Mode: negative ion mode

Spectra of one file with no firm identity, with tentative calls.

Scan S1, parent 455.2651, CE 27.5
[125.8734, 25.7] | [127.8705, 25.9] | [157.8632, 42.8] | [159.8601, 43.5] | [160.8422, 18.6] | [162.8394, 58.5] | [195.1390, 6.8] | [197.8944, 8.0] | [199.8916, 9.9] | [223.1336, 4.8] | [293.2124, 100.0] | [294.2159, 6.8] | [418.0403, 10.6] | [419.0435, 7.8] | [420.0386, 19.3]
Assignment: Composition C24H39O8-; not identified further. Much of the strong signal is not assigned to this ion.

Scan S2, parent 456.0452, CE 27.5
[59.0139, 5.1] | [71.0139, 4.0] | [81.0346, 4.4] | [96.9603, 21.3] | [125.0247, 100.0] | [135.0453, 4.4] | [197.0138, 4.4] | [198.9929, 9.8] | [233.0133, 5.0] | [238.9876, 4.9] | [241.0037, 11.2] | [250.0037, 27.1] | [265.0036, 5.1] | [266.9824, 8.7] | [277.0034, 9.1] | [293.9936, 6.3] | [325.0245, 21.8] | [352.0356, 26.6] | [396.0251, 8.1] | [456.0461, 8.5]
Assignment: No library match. Candidate ion formulas, none certain: C14H18NO14S-, score 0.35. Fragments with one fitting formula: 125.0247 C6H5O3-, 59.0139 C2H3O2-.

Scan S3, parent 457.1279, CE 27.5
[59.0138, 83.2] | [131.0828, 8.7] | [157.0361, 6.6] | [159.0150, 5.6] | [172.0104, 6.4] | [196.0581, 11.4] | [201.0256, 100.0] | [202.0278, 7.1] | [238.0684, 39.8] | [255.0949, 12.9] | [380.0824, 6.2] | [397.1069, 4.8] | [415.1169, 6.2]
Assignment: Likely metal adduct ion. (p = 0.52)

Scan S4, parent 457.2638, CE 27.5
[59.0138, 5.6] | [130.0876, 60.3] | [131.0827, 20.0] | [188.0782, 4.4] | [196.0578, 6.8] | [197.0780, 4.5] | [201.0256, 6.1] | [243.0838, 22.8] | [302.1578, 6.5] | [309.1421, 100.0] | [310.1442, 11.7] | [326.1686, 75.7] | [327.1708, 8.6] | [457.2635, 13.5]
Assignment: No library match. Formula: undetermined. Fragments with one fitting formula: 131.0827 C5H11N2O2-, 130.0876 C6H12NO2-, 59.0138 C2H3O2-.

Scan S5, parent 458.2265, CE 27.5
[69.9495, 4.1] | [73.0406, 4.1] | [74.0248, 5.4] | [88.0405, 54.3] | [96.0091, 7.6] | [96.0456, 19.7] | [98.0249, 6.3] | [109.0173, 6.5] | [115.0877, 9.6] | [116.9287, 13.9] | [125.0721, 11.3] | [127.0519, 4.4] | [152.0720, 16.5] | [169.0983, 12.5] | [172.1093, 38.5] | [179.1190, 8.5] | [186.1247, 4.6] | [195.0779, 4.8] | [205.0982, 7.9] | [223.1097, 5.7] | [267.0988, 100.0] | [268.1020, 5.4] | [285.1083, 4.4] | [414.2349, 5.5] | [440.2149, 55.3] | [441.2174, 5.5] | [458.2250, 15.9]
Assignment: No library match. Candidate ion formulas, none certain: C19H32N5O8-, score 0.28. Fragments with one fitting formula: 172.1093 C7H14N3O2-, 169.0983 C8H13N2O2-, 152.0720 C8H10NO2-, 125.0721 C6H9N2O-, 115.0877 C5H11N2O-, 98.0249 C4H4NO2-, 96.0456 C5H6NO-, 96.0091 C4H2NO2-, 88.0405 C3H6NO2-, 74.0248 C2H4NO2-.

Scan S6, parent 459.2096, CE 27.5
[70.0298, 4.5] C3H4NO- | [81.0220, 4.6] | [87.0565, 6.4] C3H7N2O- | [95.0253, 4.6] C4H3N2O- | [96.0091, 6.5] C4H2NO2- | [98.0248, 13.3] C4H4NO2- | [109.0171, 4.0] | [113.0358, 42.9] C4H5N2O2- | [114.0197, 4.5] C4H4NO3- | [116.0718, 45.3] C5H10NO2- | [124.0770, 9.4] C7H10NO- | [128.0356, 5.6] C5H6NO3- | [131.0463, 16.9] C4H7N2O3- | [145.0620, 6.7] C5H9N2O3- | [166.0876, 16.9] C9H12NO2- | [211.1455, 5.6] C11H19N2O2- | [221.1658, 7.1] C13H21N2O- | [247.1454, 4.4] C14H19N2O2- | [265.1555, 5.2] C14H21N2O3- | [309.1457, 100.0] C15H21N2O5- | [310.1492, 8.2] | [327.1562, 27.9] C15H23N2O6- | [441.1984, 9.3]
Assignment: Ion C19H31N4O9-, likely [M-H]- of C19H32N4O9; structure open. (p = 0.75)

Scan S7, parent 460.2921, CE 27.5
[209.0820, 28.5] C11H13O4- | [210.0840, 50.8] | [223.0978, 32.4] C12H15O4- | [255.2327, 100.0] C16H31O2- | [305.2616, 28.3]
Assignment: Tentative composition C23H42NO8-. (p = 0.81)

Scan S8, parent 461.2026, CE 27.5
[59.0139, 100.0] C2H3O2- | [61.9884, 6.5] | [71.0139, 23.5] C3H3O2- | [85.0296, 4.7] C4H5O2- | [89.0245, 28.5] C3H5O3- | [101.0245, 14.9] C4H5O3- | [109.0296, 12.2] C6H5O2- | [113.0245, 12.3] C5H5O3- | [119.0353, 12.4] C4H7O4- | [119.0502, 6.2] C8H7O- | [128.0356, 8.0] | [135.0455, 10.2] C8H7O2- | [179.0565, 4.8] C6H11O6- | [179.1082, 4.3] C11H15O2- | [221.1178, 5.9] | [255.1029, 45.5] | [299.0917, 8.6] | [401.1809, 4.2]
Assignment: Tentative composition C21H33O11-. (p = 0.78)

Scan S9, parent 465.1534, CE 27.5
[59.0138, 85.3] C2H3O2- | [71.0139, 60.7] C3H3O2- | [85.0294, 18.4] C4H5O2- | [89.0245, 88.8] C3H5O3- | [98.0690, 13.6] | [101.0242, 28.2] C4H5O3- | [107.1028, 12.9] | [113.0242, 19.7] C5H5O3- | [114.0969, 11.9] | [119.0350, 31.6] C4H7O4- | [141.0564, 15.6] C7H9O3- | [145.0099, 27.9] | [149.0436, 28.6] | [153.9340, 12.7] | [161.1338, 16.0] C12H17- | [163.0206, 22.3] | [179.0553, 22.5] | [189.0351, 25.3] | [205.1232, 50.3] C13H17O2- | [207.0097, 13.5] | [215.0151, 100.0] | [229.0045, 17.9] | [229.1444, 81.6] C12H21O4- | [233.0259, 26.8] | [249.1133, 62.3] C14H17O4- | [324.1526, 12.1] | [394.2489, 11.9] | [429.1757, 33.5]
Assignment: Ion C20H30ClO10-, likely [M+Cl]- of C20H30O10; structure open. (p = 0.79)

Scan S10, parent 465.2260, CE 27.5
[78.9591, 80.8] O3P- | [96.9698, 6.7] H2O4P- | [152.9960, 100.0] C3H6O5P- | [465.2258, 23.1] C21H38O9P- precursor
Assignment: Probably LPA 18:2;O2, C21H39O9P, as [M-H]-. (p = 0.88)

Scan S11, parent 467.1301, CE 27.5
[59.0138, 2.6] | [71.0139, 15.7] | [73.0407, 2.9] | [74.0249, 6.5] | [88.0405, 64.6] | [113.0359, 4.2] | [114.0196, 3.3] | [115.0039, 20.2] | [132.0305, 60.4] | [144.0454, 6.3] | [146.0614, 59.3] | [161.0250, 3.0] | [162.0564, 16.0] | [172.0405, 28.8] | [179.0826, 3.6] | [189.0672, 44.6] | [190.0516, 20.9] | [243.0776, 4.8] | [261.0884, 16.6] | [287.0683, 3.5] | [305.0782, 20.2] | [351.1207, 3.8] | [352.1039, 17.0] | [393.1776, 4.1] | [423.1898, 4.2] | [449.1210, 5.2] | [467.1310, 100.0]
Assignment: Likely metal adduct ion. (p = 0.55)

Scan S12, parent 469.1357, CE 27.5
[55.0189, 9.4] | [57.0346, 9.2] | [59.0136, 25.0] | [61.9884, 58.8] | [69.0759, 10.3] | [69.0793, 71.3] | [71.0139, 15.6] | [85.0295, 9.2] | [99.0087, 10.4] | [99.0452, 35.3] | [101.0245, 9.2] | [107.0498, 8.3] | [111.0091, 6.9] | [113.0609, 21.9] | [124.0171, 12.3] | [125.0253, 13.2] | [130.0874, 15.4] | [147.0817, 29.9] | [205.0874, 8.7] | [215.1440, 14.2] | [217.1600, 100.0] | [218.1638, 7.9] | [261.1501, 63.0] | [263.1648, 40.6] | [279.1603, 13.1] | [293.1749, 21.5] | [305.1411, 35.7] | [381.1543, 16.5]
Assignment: Likely metal adduct ion. (p = 0.53)

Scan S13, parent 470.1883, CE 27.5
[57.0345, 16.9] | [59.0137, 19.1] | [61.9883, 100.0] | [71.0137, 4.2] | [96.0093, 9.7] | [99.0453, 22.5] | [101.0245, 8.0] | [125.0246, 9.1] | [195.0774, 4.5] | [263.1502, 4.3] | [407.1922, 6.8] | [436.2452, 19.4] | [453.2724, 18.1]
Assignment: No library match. Formula: undetermined. Fragments with one fitting formula: 125.0246 C6H5O3-, 101.0245 C4H5O3-, 99.0453 C5H7O2-, 96.0093 C4H2NO2-, 59.0137 C2H3O2-, 57.0345 C3H5O-.

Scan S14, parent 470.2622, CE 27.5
[57.0344, 2.3] C3H5O- | [58.0298, 2.9] C2H4NO- | [59.0137, 3.0] C2H3O2- | [61.9881, 2.5] | [71.0137, 2.3] C3H3O2- | [74.0248, 25.6] C2H4NO2- | [87.0564, 16.4] C3H7N2O- | [99.0450, 2.3] C5H7O2- | [115.0878, 3.9] C5H11N2O- | [116.0718, 4.2] C5H10NO2- | [128.0358, 2.6] C5H6NO3- | [129.0671, 6.2] C5H9N2O2- | [130.0875, 4.9] C6H12NO2- | [138.0195, 2.4] C6H4NO3- | [140.0716, 3.2] C7H10NO2- | [140.0827, 11.8] C6H10N3O- | [143.1190, 17.1] C7H15N2O- | [145.0293, 2.6] C9H5O2- | [158.0934, 16.0] C6H12N3O2- | [169.0982, 4.9] C8H13N2O2- | [182.0934, 21.1] C8H12N3O2- | [187.1090, 5.4] C8H15N2O3- | [200.1041, 23.7] C8H14N3O3- | [211.1449, 2.5] C11H19N2O2- | [242.1875, 17.9] C12H24N3O2- | [313.2241, 8.2] | [384.2618, 2.7] C18H34N5O4- | [470.2608, 100.0] C21H36N5O7- precursor
Assignment: Tentative composition C21H36N5O7-. (p = 0.59)

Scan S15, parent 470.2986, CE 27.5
[59.0138, 4.7] C2H3O2- | [61.9883, 5.5] | [73.0407, 23.9] C2H5N2O- | [74.0248, 33.7] C2H4NO2- | [109.0167, 2.7] | [114.0562, 48.2] C5H8NO2- | [126.0921, 2.8] C7H12NO- | [128.0353, 4.1] C5H6NO3- | [129.1035, 19.1] C6H13N2O- | [130.0876, 9.6] C6H12NO2- | [139.0880, 4.6] C7H11N2O- | [140.0717, 4.1] C7H10NO2- | [141.1035, 3.4] C7H13N2O- | [142.0661, 6.4] C10H8N- | [143.1190, 15.2] C7H15N2O- | [169.0986, 7.4] C8H13N2O2- | [182.1299, 8.1] C9H16N3O- | [186.1249, 34.2] C8H16N3O2- | [187.1088, 4.5] C8H15N2O3- | [226.1202, 4.7] C10H16N3O3- | [242.1874, 2.7] C12H24N3O2- | [256.2033, 18.3] C13H26N3O2- | [265.1808, 3.5] C16H25O3- | [281.1298, 20.2] | [297.1932, 3.1] C14H25N4O3- | [355.1781, 5.7] | [426.3085, 2.7] C21H40N5O4- | [470.2986, 100.0] C22H40N5O6- precursor
Assignment: Tentative composition C22H40N5O6-. (p = 0.70)

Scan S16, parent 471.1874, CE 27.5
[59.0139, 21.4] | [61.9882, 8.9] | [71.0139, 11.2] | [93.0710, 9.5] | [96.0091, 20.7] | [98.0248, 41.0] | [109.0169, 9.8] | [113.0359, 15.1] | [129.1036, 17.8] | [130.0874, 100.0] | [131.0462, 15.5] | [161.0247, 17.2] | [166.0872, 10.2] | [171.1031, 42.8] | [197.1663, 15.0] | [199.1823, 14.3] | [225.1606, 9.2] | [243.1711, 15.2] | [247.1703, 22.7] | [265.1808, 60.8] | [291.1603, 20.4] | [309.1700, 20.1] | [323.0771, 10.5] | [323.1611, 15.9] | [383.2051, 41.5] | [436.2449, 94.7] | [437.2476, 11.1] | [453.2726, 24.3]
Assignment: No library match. Formula: undetermined. Fragments with one fitting formula: 171.1031 C9H15O3-, 130.0874 C6H12NO2-, 129.1036 C6H13N2O-, 113.0359 C4H5N2O2-, 98.0248 C4H4NO2-, 96.0091 C4H2NO2-, 93.0710 C7H9-, 71.0139 C3H3O2-, 59.0139 C2H3O2-.

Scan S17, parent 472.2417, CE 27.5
[70.0298, 18.2] C3H4NO- | [73.0408, 8.4] C2H5N2O- | [87.0567, 4.2] C3H7N2O- | [96.0092, 40.1] C4H2NO2- | [96.0455, 4.6] C5H6NO- | [98.0250, 10.3] C4H4NO2- | [115.0879, 8.0] C5H11N2O- | [128.0356, 6.3] C5H6NO3- | [129.1035, 4.6] C6H13N2O- | [130.0874, 7.6] C6H12NO2- | [152.0719, 10.5] C8H10NO2- | [154.0985, 5.1] C7H12N3O- | [172.1094, 100.0] C7H14N3O2- | [179.1191, 7.9] C10H15N2O- | [205.0981, 9.6] C11H13N2O2- | [223.1089, 17.0] C11H15N2O3- | [281.1145, 38.1] C13H17N2O5- | [299.1247, 7.9] C13H19N2O6- | [353.0648, 4.2] | [428.2523, 9.3] C19H34N5O6- | [454.2293, 9.1] | [472.2441, 17.4] C20H34N5O8- precursor
Assignment: Ion C20H34N5O8-, likely [M-H]- of C20H35N5O8; structure open. (p = 0.82).
Ranked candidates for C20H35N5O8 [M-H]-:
  CCC(C)C(NC(=O)C(CC(=O)O)NC(=O)CNC(=O)C(N)C(C)C)C(=O)NC(C)C(=O)O (in silico): 0.11
  CCC(C)C(N)C(=O)NC(C(=O)NCC(=O)NCC(=O)NC(CCC(=O)O)C(=O)O)C(C)C: 0.03
  other: 0.86

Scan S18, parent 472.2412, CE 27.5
[70.0298, 28.2] C3H4NO- | [87.0561, 7.3] C3H7N2O- | [88.0404, 7.7] C3H6NO2- | [96.0092, 75.6] C4H2NO2- | [98.0249, 9.6] C4H4NO2- | [111.0200, 17.5] C4H3N2O2- | [113.0358, 38.8] C4H5N2O2- | [114.0197, 52.2] C4H4NO3- | [128.0354, 8.0] C5H6NO3- | [129.1035, 17.5] C6H13N2O- | [131.0463, 51.0] C4H7N2O3- | [155.0827, 15.2] C7H11N2O2- | [166.0874, 25.7] C9H12NO2- | [207.1501, 9.7] C12H19N2O- | [225.1608, 28.1] C12H21N2O2- | [242.1874, 14.8] C12H24N3O2- | [278.1880, 10.6] C15H24N3O2- | [297.0773, 7.6] | [304.1669, 11.3] C16H22N3O3- | [322.1767, 13.4] | [339.2036, 21.3] | [353.0667, 27.8] | [357.2152, 7.9] C16H29N4O5- | [437.2040, 100.0] C20H29N4O7- | [438.2082, 8.9] | [454.2310, 42.4] C20H32N5O7- | [455.2171, 12.1] C20H31N4O8- | [472.2357, 46.4]
Assignment: Tentative composition C20H34N5O8-. (p = 0.88)

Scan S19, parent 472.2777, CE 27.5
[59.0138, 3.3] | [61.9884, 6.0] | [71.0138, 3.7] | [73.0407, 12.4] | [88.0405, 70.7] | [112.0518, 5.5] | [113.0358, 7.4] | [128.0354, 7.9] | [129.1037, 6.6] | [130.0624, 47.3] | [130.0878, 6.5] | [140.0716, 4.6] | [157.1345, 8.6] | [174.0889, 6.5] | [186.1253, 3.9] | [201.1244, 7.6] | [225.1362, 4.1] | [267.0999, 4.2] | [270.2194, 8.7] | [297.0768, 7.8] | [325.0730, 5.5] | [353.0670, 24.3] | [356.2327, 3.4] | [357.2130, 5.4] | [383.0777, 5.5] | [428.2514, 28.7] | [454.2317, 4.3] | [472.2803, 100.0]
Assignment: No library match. Candidate ion formulas, none certain: C21H38N5O7-, score 0.15. Fragments with one fitting formula: 174.0889 C6H12N3O3-, 157.1345 C8H17N2O-, 140.0716 C7H10NO2-, 130.0878 C6H12NO2-, 129.1037 C6H13N2O-, 128.0354 C5H6NO3-, 113.0358 C4H5N2O2-, 112.0518 C4H6N3O-, 88.0405 C3H6NO2-, 73.0407 C2H5N2O-, 71.0138 C3H3O2-.
